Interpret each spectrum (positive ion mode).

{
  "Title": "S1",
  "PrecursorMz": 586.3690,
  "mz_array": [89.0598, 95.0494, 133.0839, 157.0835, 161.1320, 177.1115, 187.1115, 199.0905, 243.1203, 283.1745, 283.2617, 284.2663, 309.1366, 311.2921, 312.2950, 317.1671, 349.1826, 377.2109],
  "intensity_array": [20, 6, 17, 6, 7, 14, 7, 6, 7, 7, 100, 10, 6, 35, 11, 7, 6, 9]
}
By mass alone: 161.1320 C12H17+, 89.0598 C4H9O2+. Commonly read as 89.0598 (polyethylene glycol unit), though other structures fit. Eluted at 7.1 min.

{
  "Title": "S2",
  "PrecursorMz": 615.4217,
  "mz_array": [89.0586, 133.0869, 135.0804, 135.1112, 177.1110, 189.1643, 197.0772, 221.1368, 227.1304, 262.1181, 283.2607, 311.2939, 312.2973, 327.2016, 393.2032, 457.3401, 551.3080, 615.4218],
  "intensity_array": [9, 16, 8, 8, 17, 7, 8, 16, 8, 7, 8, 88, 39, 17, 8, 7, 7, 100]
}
By mass alone: 133.0869 C6H13O3+. Commonly read as 133.0869 (polyethylene glycol unit), though other structures fit. Eluted at 7.1 min.

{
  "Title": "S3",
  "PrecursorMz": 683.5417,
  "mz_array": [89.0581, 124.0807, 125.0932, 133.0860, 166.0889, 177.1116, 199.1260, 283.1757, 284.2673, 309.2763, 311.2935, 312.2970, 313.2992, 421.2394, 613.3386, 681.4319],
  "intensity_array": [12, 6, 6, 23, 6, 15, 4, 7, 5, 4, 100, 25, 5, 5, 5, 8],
  "label": ["", "", "C6H14NaO+", "", "", "", "", "C12H27O7+", "", "C18H38NaO2+", "C20H39O2+", "", "", "", "", ""]
}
Composition C38H76NaO8+; not identified further. A better scan would help confirm this. Eluted at 7.2 min.

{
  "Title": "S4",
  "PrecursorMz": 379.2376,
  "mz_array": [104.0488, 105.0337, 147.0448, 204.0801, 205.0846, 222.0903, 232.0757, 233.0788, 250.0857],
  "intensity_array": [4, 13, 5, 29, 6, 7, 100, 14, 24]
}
[M+NH4]+ of C24H27NO2; best candidate, uncertain: Octocrylene, CCCCC(CC)COC(=O)C(C#N)=C(c1ccccc1)c1ccccc1. Much of the strong signal is not assigned to this ion. Eluted at 7.2 min.

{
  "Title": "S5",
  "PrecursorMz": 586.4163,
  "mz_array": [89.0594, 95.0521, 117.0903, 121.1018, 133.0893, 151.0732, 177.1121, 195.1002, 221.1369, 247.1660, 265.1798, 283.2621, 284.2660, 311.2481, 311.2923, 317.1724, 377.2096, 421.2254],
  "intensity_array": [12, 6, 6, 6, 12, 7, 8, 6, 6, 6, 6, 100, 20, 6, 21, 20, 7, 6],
  "label": ["C4H9O2+", "", "C6H13O2+", "C9H13+", "", "", "C8H17O4+", "", "", "", "C16H25O3+", "C18H35O2+", "", "", "", "", "", ""]
}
Best ion formula, uncertain: C28H60NO11+. This spectrum alone may not be enough to confirm it. Eluted at 7.3 min.
Chance of each structure for C28H56O11 [M+NH4]+: CCCCCCCCCC(=O)OCCOCCOCCOCCOCCOCCOCCOCCOCCO 0.33; other 0.67

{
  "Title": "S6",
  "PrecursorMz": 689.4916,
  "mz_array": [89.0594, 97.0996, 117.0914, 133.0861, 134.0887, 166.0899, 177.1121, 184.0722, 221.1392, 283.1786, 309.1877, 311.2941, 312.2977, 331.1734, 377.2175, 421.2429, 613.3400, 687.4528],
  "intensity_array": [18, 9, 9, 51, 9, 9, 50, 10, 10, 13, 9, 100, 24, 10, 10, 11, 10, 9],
  "label": ["", "", "C6H13O2+", "", "", "", "", "C9H12O4+•", "", "", "", "C20H39O2+", "", "", "C18H33O8+", "", "", ""]
}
Best ion formula, uncertain: C39H70NaO8+. This spectrum alone may not be enough to confirm it. Eluted at 7.5 min.

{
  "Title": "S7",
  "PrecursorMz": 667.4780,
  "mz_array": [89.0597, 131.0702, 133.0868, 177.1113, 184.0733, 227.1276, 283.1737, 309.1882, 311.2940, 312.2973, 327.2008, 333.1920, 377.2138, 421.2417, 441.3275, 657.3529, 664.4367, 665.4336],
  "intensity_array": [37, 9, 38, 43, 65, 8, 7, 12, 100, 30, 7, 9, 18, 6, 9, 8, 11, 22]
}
By mass alone: 133.0868 C6H13O3+, 89.0597 C4H9O2+. Commonly read as 133.0868 (polyethylene glycol unit), 89.0597 (polyethylene glycol unit), though other structures fit. Eluted at 7.5 min.

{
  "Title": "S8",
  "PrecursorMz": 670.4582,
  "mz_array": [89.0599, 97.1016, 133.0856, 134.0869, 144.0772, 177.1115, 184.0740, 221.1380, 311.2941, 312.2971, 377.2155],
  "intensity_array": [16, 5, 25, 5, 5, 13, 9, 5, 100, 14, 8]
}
By mass alone: 97.1016 C7H13+, 89.0599 C4H9O2+. Commonly read as 89.0599 (polyethylene glycol unit), though other structures fit. Eluted at 7.5 min.

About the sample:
Source: Homo sapiens
Mass spectrometer: maXis
Study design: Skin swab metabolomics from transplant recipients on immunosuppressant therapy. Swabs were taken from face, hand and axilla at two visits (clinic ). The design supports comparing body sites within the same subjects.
This injection: treatment: immunosuppressant therapy after organ transplant; material: face skin swab; method: reverse phase C18, ESI positive, maXis Impact HD; extract: methanol 100%; side: Left; time: lab visit; clinical group: transplant recipients, chronic illness
Title: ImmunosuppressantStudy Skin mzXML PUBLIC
